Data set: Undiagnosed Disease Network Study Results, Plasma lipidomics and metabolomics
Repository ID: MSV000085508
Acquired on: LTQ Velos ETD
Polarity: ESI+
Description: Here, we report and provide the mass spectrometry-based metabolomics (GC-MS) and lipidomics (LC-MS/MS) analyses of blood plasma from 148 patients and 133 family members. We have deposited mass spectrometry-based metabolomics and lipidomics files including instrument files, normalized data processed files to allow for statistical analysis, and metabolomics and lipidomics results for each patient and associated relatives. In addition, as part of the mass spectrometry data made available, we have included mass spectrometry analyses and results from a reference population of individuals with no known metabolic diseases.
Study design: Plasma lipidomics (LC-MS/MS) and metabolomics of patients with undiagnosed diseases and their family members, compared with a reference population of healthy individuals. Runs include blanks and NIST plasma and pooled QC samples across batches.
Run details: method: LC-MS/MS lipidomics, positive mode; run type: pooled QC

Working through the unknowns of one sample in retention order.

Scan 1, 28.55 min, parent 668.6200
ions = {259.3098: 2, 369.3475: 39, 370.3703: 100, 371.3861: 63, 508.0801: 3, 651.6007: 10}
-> Ion formula probably C41H82NO5+. This scan alone may not settle the call.

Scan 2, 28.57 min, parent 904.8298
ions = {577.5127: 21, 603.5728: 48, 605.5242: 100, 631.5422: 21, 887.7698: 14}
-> Ion formula probably C57H110NO6+. Some main peaks are unassigned, so the spectrum may be mixed.

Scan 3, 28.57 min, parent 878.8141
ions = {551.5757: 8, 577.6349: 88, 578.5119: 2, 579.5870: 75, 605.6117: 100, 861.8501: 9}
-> Ion formula C55H108NO6+; adduct and structure open. This scan alone may not settle the call.
